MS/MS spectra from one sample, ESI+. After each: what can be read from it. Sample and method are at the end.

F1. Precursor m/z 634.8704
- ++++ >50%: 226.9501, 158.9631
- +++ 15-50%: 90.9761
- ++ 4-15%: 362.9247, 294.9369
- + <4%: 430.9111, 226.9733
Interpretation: Likely inorganic or metal-containing ion. RT 0.9 min.

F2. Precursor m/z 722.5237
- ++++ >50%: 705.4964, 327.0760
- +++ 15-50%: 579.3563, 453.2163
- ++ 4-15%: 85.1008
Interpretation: Best ion formula, uncertain: C45H73NO4P+. RT 1.0 min.
Chance of each structure for C45H69O4P [M+NH4]+: tris(4-nonylphenyl) phosphate, CCCCCCCCCc1ccc(OP(=O)(Oc2ccc(CCCCCCCCC)cc2)Oc2ccc(CCCCCCCCC)cc2)cc1 (0.20); tris(2-nonylphenyl) phosphate, CCCCCCCCCc1ccccc1OP(=O)(Oc1ccccc1CCCCCCCCC)Oc1ccccc1CCCCCCCCC (0.05); (3-nonylphenyl) bis(4-nonylphenyl) phosphate, CCCCCCCCCc1ccc(OP(=O)(Oc2ccc(CCCCCCCCC)cc2)Oc2cccc(CCCCCCCCC)c2)cc1 (0.03); CC(C)CCCCCCc1ccc(OP(=O)(Oc2ccc(CCCCCCC(C)C)cc2)Oc2ccc(CCCCCCC(C)C)cc2)cc1 (in silico) (0.03); something else (0.69)
Peak formulas, by exact mass: 705.4964: C45H70O4P+; 579.3563: C36H52O4P+; 453.2163: C27H34O4P+; 327.0760: C18H16O4P+; 85.1008: C6H13+

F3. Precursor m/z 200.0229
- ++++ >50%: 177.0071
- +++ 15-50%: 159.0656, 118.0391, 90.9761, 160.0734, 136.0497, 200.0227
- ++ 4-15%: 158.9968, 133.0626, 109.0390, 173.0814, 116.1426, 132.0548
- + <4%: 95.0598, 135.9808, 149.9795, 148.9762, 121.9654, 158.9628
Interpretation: Reads as iron adduct ion (FeC6H12N2O2+). RT 1.0 min.

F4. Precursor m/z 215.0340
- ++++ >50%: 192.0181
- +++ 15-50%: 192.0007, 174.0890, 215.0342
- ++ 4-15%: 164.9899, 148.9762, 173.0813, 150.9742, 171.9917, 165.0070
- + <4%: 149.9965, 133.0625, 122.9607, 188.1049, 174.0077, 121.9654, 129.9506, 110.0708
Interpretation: Reads as iron adduct ion (FeC6H13N3O2+). RT 1.0 min.

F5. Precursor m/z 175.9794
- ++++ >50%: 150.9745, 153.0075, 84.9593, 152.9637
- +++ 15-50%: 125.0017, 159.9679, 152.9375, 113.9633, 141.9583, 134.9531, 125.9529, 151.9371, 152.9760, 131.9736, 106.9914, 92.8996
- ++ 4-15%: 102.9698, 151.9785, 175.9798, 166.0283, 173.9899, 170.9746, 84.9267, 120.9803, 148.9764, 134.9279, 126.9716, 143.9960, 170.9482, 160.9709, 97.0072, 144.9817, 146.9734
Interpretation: Likely inorganic or metal-containing ion. RT 1.1 min.

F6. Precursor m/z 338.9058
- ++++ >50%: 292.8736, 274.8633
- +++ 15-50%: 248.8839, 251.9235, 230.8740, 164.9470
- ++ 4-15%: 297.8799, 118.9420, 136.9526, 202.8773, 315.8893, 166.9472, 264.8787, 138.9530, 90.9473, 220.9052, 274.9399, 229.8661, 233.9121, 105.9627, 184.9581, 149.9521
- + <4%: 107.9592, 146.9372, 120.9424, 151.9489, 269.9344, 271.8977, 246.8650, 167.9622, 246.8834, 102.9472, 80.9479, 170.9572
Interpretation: Likely inorganic or metal-containing ion. RT 1.1 min.

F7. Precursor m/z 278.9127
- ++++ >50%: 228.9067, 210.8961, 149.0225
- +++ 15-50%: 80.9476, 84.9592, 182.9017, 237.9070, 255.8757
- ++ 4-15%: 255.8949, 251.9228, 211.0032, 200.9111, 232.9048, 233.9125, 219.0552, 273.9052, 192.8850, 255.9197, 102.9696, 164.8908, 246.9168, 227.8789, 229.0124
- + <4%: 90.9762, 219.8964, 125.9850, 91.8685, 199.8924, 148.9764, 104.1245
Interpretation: Likely inorganic or metal-containing ion. RT 1.1 min.

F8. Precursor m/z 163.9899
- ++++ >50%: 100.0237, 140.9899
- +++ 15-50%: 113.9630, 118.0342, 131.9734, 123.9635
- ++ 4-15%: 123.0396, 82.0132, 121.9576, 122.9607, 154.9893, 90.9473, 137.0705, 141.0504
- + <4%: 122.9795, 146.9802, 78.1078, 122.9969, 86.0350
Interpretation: Reads as iron adduct ion (FeC5H6N3+). RT 1.1 min.

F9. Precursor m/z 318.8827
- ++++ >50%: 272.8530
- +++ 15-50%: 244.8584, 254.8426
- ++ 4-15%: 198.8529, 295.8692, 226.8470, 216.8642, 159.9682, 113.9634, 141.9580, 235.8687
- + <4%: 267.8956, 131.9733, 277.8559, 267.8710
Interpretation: Likely inorganic or metal-containing ion. RT 1.2 min.

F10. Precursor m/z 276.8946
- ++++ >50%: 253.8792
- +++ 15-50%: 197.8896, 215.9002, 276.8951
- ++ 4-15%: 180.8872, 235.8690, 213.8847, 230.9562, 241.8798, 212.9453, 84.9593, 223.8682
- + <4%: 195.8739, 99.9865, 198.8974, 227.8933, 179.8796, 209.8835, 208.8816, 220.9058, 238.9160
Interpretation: Likely inorganic or metal-containing ion. RT 1.3 min.

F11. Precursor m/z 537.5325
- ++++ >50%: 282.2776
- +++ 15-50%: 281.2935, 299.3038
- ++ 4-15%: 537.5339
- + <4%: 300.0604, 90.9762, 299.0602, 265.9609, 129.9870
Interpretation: [M+H]+ of C34H68N2O2; a weak lead is N-[2-(hexadecanoylamino)ethyl]hexadecanamide, CCCCCCCCCCCCCCCC(=O)NCCNC(=O)CCCCCCCCCCCCCCC or something close to it. RT 6.0 min.
Chance of each structure for C34H68N2O2 [M+H]+: N-[2-(hexadecanoylamino)ethyl]hexadecanamide, CCCCCCCCCCCCCCCC(=O)NCCNC(=O)CCCCCCCCCCCCCCC (0.42); 2-hexyl-N-[2-(2-hexyldecanoylamino)ethyl]decanamide, CCCCCCCCC(CCCCCC)C(=O)NCCNC(=O)C(CCCCCC)CCCCCCCC (0.04); something else (0.54)
Peak formulas, by exact mass: 537.5339: precursor; 299.3038: C18H39N2O+; 282.2776: C18H36NO+; 281.2935: C18H37N2+

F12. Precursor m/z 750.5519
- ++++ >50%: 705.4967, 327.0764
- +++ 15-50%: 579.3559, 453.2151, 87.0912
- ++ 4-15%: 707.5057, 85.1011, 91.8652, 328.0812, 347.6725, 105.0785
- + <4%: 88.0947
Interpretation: Ranked ion formulas (unconfirmed): C49H72N3O3+ (score 0.17, explains 80%). Precursor loses C2H7N to 705.4967. RT 6.1 min.

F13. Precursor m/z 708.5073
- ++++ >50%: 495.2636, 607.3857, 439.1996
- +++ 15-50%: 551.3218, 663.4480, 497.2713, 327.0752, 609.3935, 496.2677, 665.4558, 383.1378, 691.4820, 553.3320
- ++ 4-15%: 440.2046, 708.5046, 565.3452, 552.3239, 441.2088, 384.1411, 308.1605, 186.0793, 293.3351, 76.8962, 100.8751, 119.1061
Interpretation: Ranked ion formulas (unconfirmed): C46H66N3O3+ (score 0.18, explains 59%). Precursor loses NH3 to 691.4820, C2H7N to 663.4480. RT 6.2 min.

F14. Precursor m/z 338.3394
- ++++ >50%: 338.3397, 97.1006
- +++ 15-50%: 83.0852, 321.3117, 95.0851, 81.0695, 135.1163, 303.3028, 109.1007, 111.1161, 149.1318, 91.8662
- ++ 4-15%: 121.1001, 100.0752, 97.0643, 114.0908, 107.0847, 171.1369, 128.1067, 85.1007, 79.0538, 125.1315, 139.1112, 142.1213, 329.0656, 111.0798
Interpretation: Likely formula C22H43NO ([M+H]+, ion C22H44NO+). RT 6.5 min.
Peak formulas, by exact mass: 338.3397: precursor; 303.3028: C22H39+; 149.1318: C11H17+; 142.1213: C8H16NO+; 139.1112: C9H15O+; 135.1163: C10H15+; 128.1067: C7H14NO+; 125.1315: C9H17+; 121.1001: C9H13+; 114.0908: C6H12NO+; 111.1161: C8H15+; 111.0798: C7H11O+; 109.1007: C8H13+; 107.0847: C8H11+; 100.0752: C5H10NO+; 97.1006: C7H13+; 97.0643: C6H9O+; 95.0851: C7H11+; 85.1007: C6H13+; 83.0852: C6H11+; 81.0695: C6H9+; 79.0538: C6H7+

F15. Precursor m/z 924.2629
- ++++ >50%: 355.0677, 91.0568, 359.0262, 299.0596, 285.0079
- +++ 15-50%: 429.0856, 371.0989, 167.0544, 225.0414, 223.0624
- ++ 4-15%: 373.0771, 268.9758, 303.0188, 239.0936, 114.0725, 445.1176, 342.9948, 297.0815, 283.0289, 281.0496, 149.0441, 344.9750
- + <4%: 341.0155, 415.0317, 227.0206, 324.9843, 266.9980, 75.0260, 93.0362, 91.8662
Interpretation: Likely siloxane background ion. RT 6.8 min.

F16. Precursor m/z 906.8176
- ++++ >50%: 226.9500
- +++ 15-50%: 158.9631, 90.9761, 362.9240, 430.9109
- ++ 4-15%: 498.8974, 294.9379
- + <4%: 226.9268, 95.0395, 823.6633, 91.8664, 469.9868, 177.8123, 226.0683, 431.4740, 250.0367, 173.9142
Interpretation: Reads as salt cluster ion (C13H13O26Na14+). This scan alone may not settle the call. RT 7.5 min.

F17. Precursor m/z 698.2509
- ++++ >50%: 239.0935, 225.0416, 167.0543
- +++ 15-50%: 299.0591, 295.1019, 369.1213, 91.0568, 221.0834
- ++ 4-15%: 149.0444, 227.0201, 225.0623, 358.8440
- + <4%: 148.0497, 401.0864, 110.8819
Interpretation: Likely siloxane background ion. RT 7.9 min.

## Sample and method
Acquired on: Q Exactive
Run details: run type: blank
Data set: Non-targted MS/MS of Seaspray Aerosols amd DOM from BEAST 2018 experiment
